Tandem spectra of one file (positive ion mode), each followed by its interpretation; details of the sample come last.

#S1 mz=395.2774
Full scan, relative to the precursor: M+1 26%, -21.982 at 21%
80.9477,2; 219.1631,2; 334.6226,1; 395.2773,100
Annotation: Ion formula C21H40NaO5+; adduct and structure open. This ion alone may not settle the call. Observed at 1.4 min. Energy setting: 30.

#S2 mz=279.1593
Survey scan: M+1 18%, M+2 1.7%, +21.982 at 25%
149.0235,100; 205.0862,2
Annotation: [M+H]+ of C16H22O4; a weak lead is Dibutyl phthalate, CCCCOC(=O)c1ccccc1C(=O)OCCCC or something close to it. Observed at 1.2 min. Energy setting: 30.
Structure candidates for C16H22O4 [M+H]+, most likely first: Dibutyl phthalate, CCCCOC(=O)c1ccccc1C(=O)OCCCC, p=0.48; Diisobutyl phthalate, CC(C)COC(=O)c1ccccc1C(=O)OCC(C)C, p=0.07; Octyl hydrogen phthalate, CCCCCCCCOC(=O)c1ccccc1C(=O)O, p=0.05; other, p=0.40
Annotated peaks: 149.0235 = C8H5O3+

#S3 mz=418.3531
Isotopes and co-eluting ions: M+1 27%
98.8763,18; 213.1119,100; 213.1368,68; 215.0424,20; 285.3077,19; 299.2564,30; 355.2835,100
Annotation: Ion formula probably C23H48NO5+. This scan alone may not settle the call. Observed at 1.2 min. Energy setting: 30.

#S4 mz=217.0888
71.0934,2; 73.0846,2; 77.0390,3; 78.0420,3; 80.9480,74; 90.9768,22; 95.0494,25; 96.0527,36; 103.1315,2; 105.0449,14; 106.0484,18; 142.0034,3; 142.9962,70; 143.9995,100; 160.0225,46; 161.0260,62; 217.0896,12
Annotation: Losses from the precursor: C4H8 to 161.0260. By mass alone: 95.0494 C6H7O+. No formula scored well. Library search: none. Observed at 1.4 min. Energy setting: 30.

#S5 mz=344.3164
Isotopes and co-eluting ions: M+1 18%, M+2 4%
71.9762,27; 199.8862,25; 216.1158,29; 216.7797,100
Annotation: Ion formula C20H42NO3+; adduct and structure open. Much of the strong signal is not assigned to this ion. Observed at 1.5 min. Energy setting: 30.

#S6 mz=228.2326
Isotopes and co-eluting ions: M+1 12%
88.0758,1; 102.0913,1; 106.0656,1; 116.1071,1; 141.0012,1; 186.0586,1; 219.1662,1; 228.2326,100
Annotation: Ion formula C14H30NO+; adduct and structure open. Observed at 1.5 min. Energy setting: 30.

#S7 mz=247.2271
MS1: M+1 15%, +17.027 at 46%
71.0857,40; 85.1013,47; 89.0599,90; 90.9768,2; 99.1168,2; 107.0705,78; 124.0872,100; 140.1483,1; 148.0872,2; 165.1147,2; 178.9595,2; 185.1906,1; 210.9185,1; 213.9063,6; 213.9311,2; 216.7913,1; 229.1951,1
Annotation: Ion formula C14H31O3+; adduct and structure open. Observed at 1.2 min. Energy setting: 30.
Annotated peaks: 71.0857 = C5H11+; 85.1013 = C6H13+; 107.0705 = C4H11O3+

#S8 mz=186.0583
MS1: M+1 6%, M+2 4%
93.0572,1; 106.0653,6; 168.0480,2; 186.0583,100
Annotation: Ion formula probably C8H12NO2S+. The call may need more than this one scan. Observed at 1.4 min. Energy setting: 30.
Annotated peaks: 93.0572 = C6H7N+•; 106.0653 = C7H8N+ loss of CH4O2S; 168.0480 = C8H10NOS+ loss of H2O; 186.0583 = C8H12NO2S+ (precursor)

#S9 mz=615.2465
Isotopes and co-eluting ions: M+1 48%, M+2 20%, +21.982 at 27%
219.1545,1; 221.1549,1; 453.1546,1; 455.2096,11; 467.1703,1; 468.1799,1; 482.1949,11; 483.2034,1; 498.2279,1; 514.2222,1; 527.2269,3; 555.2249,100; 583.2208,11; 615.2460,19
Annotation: C33H35N4O8+; most likely C33H34N4O8 as [M+H]+. No structure assigned. Observed at 1.5 min. Energy setting: 30.
Annotated peaks: 555.2249 = C31H31N4O6+ loss of C2H4O2; 583.2208 = C32H31N4O7+ loss of CH4O; 615.2460 = C33H35N4O8+ (precursor)

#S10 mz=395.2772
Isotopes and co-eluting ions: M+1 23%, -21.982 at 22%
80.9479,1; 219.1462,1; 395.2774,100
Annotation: Ion formula C21H40NaO5+; adduct and structure open. This ion alone may not settle the call. Observed at 1.3 min. Energy setting: 30.

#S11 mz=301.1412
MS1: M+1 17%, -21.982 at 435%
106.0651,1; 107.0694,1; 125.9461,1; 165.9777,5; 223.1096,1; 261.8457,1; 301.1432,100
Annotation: Ion formula C16H22NaO4+; adduct and structure open. This ion alone may not settle the call. Observed at 1.3 min. Energy setting: 30.

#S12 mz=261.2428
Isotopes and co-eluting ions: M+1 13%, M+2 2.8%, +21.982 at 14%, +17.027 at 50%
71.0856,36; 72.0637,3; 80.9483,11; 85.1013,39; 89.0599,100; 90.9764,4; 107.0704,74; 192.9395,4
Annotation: [M+H]+ of C15H32O3; probably 2-(2-undecoxyethoxy)ethanol, CCCCCCCCCCCOCCOCCO or a near isomer. Observed at 1.5 min. Energy setting: 30.
Structure candidates for C15H32O3 [M+H]+, most likely first: 2-(2-undecoxyethoxy)ethanol, CCCCCCCCCCCOCCOCCO, p=0.70; other, p=0.30
Annotated peaks: 71.0856 = C5H11+; 85.1013 = C6H13+; 107.0704 = C4H11O3+

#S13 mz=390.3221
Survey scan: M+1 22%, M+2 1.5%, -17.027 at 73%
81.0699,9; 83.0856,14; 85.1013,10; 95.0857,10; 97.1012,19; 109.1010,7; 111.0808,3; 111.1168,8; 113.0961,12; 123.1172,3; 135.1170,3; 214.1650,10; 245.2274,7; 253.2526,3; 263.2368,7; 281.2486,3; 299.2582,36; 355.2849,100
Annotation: Probably MG 18:1;O, C21H40O5, as [M+NH4]+. Observed at 1.3 min. Energy setting: 30.
Annotated peaks: 81.0699 = C6H9+; 83.0856 = C6H11+; 85.1013 = C6H13+; 95.0857 = C7H11+; 97.1012 = C7H13+; 109.1010 = C8H13+; 111.1168 = C8H15+; 113.0961 = C7H13O+; 245.2274 = C18H29+; 263.2368 = C18H31O+; 299.2582 = C18H35O3+ loss of C3H9NO2; 355.2849 = C21H39O4+ loss of H2O + NH3

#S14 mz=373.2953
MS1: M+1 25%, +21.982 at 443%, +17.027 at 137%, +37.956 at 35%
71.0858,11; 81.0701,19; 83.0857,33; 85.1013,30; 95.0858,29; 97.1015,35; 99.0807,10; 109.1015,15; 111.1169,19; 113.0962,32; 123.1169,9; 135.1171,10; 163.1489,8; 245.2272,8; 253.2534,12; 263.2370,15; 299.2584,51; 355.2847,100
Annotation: C21H41O5+; most likely C21H40O5 as [M+H]+. No structure assigned. Observed at 1.3 min. Energy setting: 30.
Annotated peaks: 71.0858 = C5H11+; 81.0701 = C6H9+; 83.0857 = C6H11+; 85.1013 = C6H13+; 95.0858 = C7H11+; 97.1015 = C7H13+; 99.0807 = C6H11O+; 109.1015 = C8H13+; 111.1169 = C8H15+; 113.0962 = C7H13O+; 163.1489 = C12H19+; 245.2272 = C18H29+; 253.2534 = C17H33O+; 263.2370 = C18H31O+; 299.2584 = C18H35O3+ loss of C3H6O2; 355.2847 = C21H39O4+ loss of H2O

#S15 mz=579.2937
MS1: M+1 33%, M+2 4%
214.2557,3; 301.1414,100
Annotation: Ion formula probably C32H44NaO8+. Observed at 1.2 min. Energy setting: 30.
Annotated peaks: 301.1414 = C16H22NaO4+

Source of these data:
Organism: Arabidopsis thaliana
MS platform: Thermo Q Exactive HF hybrid Orbitrap
Method: lipidomics, CSH C18, positive mode
Material: plant tissue
Study: Arabidopsis Nit1 knockout metabolomics
Repository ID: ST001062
